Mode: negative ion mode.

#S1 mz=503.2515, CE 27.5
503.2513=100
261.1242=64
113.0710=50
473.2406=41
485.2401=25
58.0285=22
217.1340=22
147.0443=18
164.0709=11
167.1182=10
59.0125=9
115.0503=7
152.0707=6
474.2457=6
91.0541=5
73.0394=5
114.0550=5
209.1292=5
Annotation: Best ion formula, uncertain: C25H35N4O7-.
Peak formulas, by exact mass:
  147.0443 C7H5N3O-•
  164.0709 C7H8N4O-•
  209.1292 C11H17N2O2-
  261.1242 C14H17N2O3-
  473.2406 C24H33N4O6- loss of CH2O
  503.2513 C25H35N4O7- precursor

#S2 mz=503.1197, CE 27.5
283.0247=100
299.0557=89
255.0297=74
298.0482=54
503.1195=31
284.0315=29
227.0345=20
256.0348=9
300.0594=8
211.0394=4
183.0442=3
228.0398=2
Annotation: Tentatively Rhamnocitrin 3-(6''-acetylglucoside), COc1cc(O)c2c(=O)c(OC3OC(COC(C)=O)C(O)C(O)C3O)c(-c3ccc(O)cc3)oc2c1 or a related isomer (C24H24O12, [M-H]-). Likely class: Flavonoids.
Chance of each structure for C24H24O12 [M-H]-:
  0.05 Rhamnocitrin 3-(6''-acetylglucoside), COc1cc(O)c2c(=O)c(OC3OC(COC(C)=O)C(O)C(O)C3O)c(-c3ccc(O)cc3)oc2c1
  0.05 COc1ccc(-c2oc3cc(O)cc(O)c3c(=O)c2OC2OC(COC(C)=O)C(O)C(O)C2O)cc1 (in silico)
  0.04 COc1ccc(-c2oc3cc(OC4OC(COC(C)=O)C(O)C(O)C4O)cc(O)c3c(=O)c2O)cc1
  0.86 something else
Peak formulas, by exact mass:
  298.0482 C16H10O6-•
  503.1195 C24H23O12- precursor

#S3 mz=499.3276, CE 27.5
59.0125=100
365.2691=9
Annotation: Best ion formula, uncertain: C27H47O8-.

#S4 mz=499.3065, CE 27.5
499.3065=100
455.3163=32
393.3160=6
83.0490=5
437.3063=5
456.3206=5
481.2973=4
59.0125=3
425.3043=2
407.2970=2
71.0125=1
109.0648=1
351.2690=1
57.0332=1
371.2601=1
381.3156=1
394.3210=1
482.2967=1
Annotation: Likely formula C30H44O6 ([M-H]-, ion C30H43O6-).

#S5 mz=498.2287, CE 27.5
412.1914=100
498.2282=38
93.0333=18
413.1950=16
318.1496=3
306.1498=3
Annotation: Best ion formula, uncertain: C31H32NO5-.

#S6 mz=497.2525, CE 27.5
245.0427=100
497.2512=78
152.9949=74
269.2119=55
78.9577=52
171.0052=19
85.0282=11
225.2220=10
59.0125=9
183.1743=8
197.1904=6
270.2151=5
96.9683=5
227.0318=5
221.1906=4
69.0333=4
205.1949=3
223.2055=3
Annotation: Likely formula C22H43O10P ([M-H]-, ion C22H42O10P-).

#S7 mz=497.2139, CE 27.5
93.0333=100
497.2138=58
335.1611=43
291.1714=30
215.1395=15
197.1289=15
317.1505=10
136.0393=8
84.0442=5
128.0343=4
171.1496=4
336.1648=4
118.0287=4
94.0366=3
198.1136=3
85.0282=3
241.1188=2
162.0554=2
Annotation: Losses from the precursor: C6H10O5 to 335.1611, C6H12O6 to 317.1505. No formula scored well. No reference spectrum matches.

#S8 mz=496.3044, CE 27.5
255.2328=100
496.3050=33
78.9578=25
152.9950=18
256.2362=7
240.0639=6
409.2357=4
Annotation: Best ion formula, uncertain: C23H47NO8P-.
Peak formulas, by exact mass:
  240.0639 C7H15NO6P-
  255.2328 C16H31O2-
  496.3050 C23H47NO8P- precursor

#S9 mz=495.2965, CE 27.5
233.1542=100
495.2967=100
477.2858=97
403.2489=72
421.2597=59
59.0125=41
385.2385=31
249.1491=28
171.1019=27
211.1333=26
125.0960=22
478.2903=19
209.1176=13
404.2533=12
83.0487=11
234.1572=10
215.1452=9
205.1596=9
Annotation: The ion is C27H43O8-.

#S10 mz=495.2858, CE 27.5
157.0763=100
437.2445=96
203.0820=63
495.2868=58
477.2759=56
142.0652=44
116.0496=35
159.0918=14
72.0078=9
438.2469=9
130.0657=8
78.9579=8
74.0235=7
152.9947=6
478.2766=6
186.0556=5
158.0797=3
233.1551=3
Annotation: Likely formula C29H40N2O5 ([M-H]-, ion C29H39N2O5-).

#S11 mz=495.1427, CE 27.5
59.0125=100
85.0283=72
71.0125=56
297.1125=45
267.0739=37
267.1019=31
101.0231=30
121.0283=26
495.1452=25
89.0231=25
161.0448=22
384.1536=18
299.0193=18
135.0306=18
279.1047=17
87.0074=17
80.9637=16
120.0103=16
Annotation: No formula scored well. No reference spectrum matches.

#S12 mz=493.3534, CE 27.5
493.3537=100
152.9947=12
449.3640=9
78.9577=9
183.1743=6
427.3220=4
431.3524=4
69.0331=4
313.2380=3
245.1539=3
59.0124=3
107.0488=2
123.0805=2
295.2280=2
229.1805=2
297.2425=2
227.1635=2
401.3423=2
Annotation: Likely formula C29H50O6 ([M-H]-, ion C29H49O6-).

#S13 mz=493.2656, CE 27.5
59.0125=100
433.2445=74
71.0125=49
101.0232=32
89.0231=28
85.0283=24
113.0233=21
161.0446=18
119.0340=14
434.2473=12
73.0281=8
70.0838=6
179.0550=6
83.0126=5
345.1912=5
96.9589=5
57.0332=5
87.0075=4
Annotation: Best ion formula, uncertain: C23H41O11-. The call may need more than this one scan.

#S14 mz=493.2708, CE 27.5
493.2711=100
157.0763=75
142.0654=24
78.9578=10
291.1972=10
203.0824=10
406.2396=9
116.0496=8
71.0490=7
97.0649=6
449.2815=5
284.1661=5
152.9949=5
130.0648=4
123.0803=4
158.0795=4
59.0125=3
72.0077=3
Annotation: Likely formula C29H38N2O5 ([M-H]-, ion C29H37N2O5-).

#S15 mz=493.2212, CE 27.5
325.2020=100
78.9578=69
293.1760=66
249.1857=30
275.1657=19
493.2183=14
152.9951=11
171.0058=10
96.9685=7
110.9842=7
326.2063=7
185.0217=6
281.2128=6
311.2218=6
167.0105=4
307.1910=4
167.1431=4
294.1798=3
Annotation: Best ion formula, uncertain: C22H38O10P-.
Peak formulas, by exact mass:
  185.0217 C4H10O6P-
  249.1857 C16H25O2-
  275.1657 C17H23O3-
  281.2128 C17H29O3-
  293.1760 C17H25O4-
  325.2020 C18H29O5- loss of C4H9O5P
  493.2183 C22H38O10P- precursor

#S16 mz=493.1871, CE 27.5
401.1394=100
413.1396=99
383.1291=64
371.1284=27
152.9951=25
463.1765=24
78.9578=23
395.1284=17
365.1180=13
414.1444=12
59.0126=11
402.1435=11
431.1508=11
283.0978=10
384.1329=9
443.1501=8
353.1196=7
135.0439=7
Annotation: Best ion formula, uncertain: C28H29O8-.
Peak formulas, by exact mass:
  283.0978 C17H15O4-
  383.1291 C25H19O4- loss of C3H10O4
  401.1394 C25H21O5- loss of C3H8O3
  413.1396 C26H21O5- loss of C2H8O3
  431.1508 C26H23O6- loss of C2H6O2
  443.1501 C27H23O6- loss of CH6O2
  463.1765 C27H27O7- loss of CH2O

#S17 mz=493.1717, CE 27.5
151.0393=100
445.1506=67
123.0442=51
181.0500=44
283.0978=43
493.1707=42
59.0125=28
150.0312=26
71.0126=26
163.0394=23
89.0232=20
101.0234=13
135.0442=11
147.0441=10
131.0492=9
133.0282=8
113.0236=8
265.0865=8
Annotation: Fragments with one fitting formula: 150.0312 C6H4N3O2-. No formula scored well. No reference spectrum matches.

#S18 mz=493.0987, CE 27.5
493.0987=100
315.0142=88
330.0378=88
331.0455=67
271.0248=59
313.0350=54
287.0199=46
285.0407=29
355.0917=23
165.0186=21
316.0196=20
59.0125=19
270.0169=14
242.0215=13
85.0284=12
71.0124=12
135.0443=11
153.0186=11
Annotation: Likely formula C22H22O13 ([M-H]-, ion C22H21O13-).

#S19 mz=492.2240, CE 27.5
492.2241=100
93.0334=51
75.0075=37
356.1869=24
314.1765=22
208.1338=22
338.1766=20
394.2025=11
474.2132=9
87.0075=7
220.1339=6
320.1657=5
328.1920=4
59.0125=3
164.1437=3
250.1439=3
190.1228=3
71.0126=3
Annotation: Best ion formula, uncertain: C25H34NO9-.

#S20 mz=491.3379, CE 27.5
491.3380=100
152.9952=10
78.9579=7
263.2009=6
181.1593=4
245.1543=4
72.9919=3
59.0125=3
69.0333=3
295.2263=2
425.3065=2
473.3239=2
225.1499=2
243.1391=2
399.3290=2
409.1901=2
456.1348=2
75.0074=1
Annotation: Best ion formula, uncertain: C29H47O6-.

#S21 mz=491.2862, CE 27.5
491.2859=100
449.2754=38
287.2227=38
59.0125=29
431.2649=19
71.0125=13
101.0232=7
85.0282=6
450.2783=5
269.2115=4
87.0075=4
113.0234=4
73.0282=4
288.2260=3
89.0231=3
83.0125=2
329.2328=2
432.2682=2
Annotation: Best ion formula, uncertain: C24H43O10-. The call may need more than this one scan.

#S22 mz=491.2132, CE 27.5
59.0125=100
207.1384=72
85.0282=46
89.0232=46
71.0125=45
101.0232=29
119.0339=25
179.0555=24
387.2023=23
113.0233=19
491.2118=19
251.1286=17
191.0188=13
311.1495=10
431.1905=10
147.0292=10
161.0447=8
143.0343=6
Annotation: Best ion formula, uncertain: C22H35O12-. The call may need more than this one scan.

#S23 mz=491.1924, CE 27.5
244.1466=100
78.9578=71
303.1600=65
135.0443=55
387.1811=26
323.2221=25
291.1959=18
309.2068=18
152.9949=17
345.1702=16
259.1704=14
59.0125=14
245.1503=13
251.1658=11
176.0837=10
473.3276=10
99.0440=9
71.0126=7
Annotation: Best ion formula, uncertain: C25H31O10-.

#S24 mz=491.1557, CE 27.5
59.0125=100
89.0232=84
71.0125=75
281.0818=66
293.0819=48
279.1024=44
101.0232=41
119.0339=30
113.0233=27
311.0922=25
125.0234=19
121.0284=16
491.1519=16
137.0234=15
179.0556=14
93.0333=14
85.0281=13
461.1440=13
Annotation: Losses from the precursor: C6H12O6 to 311.0922. No formula scored well. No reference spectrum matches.

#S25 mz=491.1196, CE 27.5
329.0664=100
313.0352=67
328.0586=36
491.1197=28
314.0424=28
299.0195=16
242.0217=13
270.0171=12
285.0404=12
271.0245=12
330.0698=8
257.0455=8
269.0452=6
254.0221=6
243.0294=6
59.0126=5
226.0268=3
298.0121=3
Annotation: The ion is C23H23O12-.

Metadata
Species named by the depositors: Cucurbita moschata
MS platform: Q Exactive
Data set: Reference metabolome of Cucurbita moschata, several tissues, redundant spectra removed
